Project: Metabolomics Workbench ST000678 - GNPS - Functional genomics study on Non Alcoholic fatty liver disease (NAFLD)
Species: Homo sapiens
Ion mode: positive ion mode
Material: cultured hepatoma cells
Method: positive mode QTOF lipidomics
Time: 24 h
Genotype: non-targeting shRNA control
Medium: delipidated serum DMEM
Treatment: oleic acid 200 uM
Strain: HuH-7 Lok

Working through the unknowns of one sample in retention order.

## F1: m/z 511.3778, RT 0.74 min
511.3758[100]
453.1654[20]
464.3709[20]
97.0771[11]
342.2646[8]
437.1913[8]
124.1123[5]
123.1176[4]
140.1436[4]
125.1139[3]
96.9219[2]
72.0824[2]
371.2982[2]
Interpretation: Low-mass fragments fit 124.1123 C8H14N+, 123.1176 C9H15+, 97.0771 C5H9N2+.

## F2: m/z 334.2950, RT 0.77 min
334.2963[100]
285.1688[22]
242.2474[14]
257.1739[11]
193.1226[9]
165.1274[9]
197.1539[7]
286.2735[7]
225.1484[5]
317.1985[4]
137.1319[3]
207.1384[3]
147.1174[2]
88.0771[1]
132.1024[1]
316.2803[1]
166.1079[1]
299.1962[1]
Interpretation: Low-mass fragments fit 132.1024 C6H14NO2+.

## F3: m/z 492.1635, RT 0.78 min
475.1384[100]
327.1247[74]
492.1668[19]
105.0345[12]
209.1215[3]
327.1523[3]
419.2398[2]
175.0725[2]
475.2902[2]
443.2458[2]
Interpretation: Precursor loses NH3 to 475.1384. Tentative formulas, best first: C19H30N3O10S+ 0.16.

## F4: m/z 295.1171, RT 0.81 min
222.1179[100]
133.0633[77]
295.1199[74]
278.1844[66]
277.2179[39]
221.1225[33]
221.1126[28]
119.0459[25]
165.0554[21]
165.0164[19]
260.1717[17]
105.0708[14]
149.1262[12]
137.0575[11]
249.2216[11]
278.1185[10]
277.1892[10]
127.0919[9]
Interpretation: Precursor loses C6H10O5 to 133.0633. Ion formula probably C15H19O6+. This scan alone may not settle the call.

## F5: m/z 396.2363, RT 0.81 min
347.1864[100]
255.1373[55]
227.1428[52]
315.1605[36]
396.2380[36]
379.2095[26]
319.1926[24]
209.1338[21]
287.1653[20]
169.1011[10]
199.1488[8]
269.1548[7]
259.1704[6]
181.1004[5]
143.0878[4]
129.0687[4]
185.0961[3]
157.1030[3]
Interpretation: Precursor loses NH3 to 379.2095. Low-mass fragments fit 169.1011 C13H13+.

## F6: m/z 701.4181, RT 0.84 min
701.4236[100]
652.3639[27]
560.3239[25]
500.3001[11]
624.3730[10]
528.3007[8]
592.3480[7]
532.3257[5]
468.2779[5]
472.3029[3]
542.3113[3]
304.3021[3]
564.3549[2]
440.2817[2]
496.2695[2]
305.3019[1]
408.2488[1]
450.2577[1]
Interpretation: Not annotated.

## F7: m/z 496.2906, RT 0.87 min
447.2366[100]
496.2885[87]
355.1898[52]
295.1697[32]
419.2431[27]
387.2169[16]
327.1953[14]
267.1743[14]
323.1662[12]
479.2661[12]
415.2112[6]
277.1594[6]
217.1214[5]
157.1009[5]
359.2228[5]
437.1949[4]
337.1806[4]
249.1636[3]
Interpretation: Precursor loses NH3 to 479.2661. Assigned ions: 447.2366 C25H35O7+, 419.2431 C24H35O6+, 387.2169 C23H31O5+. Ion formula probably C26H42NO8+. Estimated probability 0.51.

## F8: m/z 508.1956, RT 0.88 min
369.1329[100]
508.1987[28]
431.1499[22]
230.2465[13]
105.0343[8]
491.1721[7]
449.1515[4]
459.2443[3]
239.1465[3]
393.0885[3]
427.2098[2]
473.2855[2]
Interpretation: Tentative formulas, best first: C20H34N3O10S+ 0.50; C25H34NO8S+ 0.10.

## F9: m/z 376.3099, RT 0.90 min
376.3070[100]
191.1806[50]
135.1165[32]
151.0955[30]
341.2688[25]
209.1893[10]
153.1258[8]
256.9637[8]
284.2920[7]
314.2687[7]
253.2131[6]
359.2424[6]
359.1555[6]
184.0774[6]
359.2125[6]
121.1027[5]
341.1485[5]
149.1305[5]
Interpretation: Low-mass fragments fit 135.1165 C10H15+.

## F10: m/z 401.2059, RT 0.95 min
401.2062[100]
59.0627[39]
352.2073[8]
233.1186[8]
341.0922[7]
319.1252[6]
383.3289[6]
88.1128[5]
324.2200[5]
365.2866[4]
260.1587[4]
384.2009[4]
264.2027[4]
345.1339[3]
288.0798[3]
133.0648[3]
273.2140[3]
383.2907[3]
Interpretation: Ion formula probably C22H29N2O5+. This spectrum alone may not be enough to confirm it.

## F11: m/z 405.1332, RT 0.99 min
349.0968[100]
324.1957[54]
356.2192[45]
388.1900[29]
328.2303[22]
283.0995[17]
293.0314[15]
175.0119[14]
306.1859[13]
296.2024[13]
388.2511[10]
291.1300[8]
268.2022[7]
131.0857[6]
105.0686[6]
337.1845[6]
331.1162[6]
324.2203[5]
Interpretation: Ion formula probably C24H21O6+. Another ion of the same compound would help confirm this. Much of the strong signal is not assigned to this ion.

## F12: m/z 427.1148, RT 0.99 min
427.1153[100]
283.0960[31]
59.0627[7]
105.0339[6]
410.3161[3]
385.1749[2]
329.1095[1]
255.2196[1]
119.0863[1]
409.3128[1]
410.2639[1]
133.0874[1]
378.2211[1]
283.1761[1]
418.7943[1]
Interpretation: [M+Na]+ of C24H20O6; best candidate, uncertain: Glyceryl tribenzoate, O=C(OCC(COC(=O)c1ccccc1)OC(=O)c1ccccc1)c1ccccc1. Likely class: Benzene and substituted derivatives. Estimated probability 0.55.
Candidates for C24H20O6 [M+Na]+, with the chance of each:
  Glyceryl tribenzoate, O=C(OCC(COC(=O)c1ccccc1)OC(=O)c1ccccc1)c1ccccc1, p=0.55
  none of these, p=0.45

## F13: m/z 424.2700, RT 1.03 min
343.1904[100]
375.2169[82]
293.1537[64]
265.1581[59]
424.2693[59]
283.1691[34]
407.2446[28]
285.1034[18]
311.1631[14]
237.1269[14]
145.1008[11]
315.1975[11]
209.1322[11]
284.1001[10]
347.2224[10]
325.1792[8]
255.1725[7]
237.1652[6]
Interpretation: Precursor loses NH3 to 407.2446. Low-mass fragments fit 145.1008 C11H13+.

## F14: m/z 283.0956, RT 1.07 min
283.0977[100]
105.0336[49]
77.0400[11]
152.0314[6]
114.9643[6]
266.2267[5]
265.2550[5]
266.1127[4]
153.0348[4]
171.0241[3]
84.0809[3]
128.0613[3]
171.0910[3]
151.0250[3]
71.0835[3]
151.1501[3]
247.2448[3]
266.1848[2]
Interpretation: C17H15O4+; most likely C17H14O4 as [M+H]+. No structure assigned. Estimated probability 0.82.
Candidates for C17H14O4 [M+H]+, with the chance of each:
  Oxindanac, O=C(c1ccccc1)c1cc2c(cc1O)C(C(=O)O)CC2, p=0.07
  (1,3-dioxo-1,3-diphenylpropan-2-yl) acetate, CC(=O)OC(C(=O)c1ccccc1)C(=O)c1ccccc1, p=0.04
  [2-methoxy-4-[(Z)-3-oxoprop-1-enyl]phenyl] benzoate, COc1cc(C=CC=O)ccc1OC(=O)c1ccccc1, p=0.04
  none of these, p=0.85

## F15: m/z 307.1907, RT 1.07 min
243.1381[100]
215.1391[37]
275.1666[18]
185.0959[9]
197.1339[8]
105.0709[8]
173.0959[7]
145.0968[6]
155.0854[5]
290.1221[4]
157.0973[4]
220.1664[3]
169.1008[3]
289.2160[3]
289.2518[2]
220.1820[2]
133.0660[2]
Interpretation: C18H27O4+; most likely C18H26O4 as [M+H]+. No structure assigned. Estimated probability 0.80.
Candidates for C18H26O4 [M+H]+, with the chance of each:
  methyl 5-[4-(5-methoxy-5-oxopentyl)phenyl]pentanoate, COC(=O)CCCCc1ccc(CCCCC(=O)OC)cc1, p=0.14
  COC(=O)C(C)C1C(CCc2ccccc2)OC(OC)C1C, p=0.06
  none of these, p=0.80

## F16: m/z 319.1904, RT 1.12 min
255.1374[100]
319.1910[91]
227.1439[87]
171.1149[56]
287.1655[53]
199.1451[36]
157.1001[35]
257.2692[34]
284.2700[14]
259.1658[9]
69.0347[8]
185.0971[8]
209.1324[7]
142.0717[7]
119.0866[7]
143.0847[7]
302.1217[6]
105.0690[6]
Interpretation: Precursor loses CH4O to 287.1655. Peaks explained: 287.1655 C18H23O3+, 255.1374 C17H19O2+, 227.1439 C16H19O+, 185.0971 C13H13O+. C19H27O4+; most likely C19H26O4 as [M+H]+. No structure assigned. Estimated probability 0.77.
Candidates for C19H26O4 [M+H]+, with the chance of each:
  CCc1ccc(C2CCC(C(=O)OC)C(C(=O)OC)C2)cc1C, p=0.21
  CCCCC1(C)c2ccccc2CC(C(=O)OC)C1C(=O)OC, p=0.06
  none of these, p=0.73

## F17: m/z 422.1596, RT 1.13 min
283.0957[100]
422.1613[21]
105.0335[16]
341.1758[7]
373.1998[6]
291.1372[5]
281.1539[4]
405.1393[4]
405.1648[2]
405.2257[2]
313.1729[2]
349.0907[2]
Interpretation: Peaks explained: 291.1372 C20H19O2+, 283.0957 C17H15O4+, 105.0335 C7H5O+. [M+NH4]+ of C24H20O6; best candidate, uncertain: Glyceryl tribenzoate, O=C(OCC(COC(=O)c1ccccc1)OC(=O)c1ccccc1)c1ccccc1. Estimated probability 0.60.
Candidates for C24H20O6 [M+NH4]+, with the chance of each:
  Glyceryl tribenzoate, O=C(OCC(COC(=O)c1ccccc1)OC(=O)c1ccccc1)c1ccccc1, p=0.60
  CC1=C(C)C(=O)C(COC(=O)c2ccccc2)=C(COC(=O)c2ccccc2)C1=O, p=0.05
  none of these, p=0.35

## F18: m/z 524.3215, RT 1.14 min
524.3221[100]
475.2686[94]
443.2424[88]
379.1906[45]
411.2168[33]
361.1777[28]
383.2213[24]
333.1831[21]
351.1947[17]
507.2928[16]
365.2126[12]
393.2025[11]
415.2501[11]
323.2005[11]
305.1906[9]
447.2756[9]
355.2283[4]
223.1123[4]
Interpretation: Not annotated.

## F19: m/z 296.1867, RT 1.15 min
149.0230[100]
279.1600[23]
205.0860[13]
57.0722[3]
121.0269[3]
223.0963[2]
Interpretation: Precursor loses NH3 to 279.1600. [M+NH4]+ of C16H22O4; probably Dibutyl phthalate, CCCCOC(=O)c1ccccc1C(=O)OCCCC or a near isomer. Estimated probability 0.90.
Candidates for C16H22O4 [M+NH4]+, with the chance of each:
  Dibutyl phthalate, CCCCOC(=O)c1ccccc1C(=O)OCCCC, p=0.45
  Diisobutyl phthalate, CC(C)COC(=O)c1ccccc1C(=O)OCC(C)C, p=0.03
  none of these, p=0.52

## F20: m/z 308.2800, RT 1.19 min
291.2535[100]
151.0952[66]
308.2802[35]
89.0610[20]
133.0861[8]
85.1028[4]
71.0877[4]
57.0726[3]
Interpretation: Precursor loses NH3 to 291.2535. Ion formula probably C16H38NO4+. Another ion of the same compound would help confirm this. Estimated probability 0.88.

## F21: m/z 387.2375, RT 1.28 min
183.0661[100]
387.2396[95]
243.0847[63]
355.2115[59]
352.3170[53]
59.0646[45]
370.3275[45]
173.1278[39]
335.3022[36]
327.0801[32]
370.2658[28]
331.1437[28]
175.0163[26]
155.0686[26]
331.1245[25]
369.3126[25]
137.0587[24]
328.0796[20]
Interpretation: Precursor loses CH4O to 355.2115. Ion formula probably C20H35O7+.

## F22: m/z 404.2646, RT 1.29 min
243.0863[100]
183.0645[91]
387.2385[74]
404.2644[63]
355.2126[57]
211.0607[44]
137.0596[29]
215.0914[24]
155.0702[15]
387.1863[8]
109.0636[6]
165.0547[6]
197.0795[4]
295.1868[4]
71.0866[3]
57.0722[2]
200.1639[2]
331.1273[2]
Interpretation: Precursor loses NH3 to 387.2385.

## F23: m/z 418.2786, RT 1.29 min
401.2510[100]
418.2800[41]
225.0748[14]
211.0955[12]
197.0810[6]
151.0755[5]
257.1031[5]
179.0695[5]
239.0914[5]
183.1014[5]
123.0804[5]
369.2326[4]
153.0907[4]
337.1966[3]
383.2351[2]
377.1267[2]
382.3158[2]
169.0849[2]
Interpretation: Precursor loses NH3 to 401.2510.

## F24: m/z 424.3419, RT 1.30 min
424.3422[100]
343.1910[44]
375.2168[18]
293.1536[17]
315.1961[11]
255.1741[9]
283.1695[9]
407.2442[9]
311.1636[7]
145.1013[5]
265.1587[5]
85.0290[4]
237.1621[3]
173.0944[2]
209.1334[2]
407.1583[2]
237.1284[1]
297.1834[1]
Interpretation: Low-mass fragments fit 145.1013 C11H13+, 85.0290 C4H5O2+.

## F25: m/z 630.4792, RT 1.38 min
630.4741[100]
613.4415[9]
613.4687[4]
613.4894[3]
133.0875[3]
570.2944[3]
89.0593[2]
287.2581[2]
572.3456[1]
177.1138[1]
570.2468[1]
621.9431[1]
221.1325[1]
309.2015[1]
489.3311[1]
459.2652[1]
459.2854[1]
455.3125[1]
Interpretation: Low-mass fragments fit 89.0593 C4H9O2+. Often a marker: 89.0593 (polyethylene glycol unit); isomers are possible.
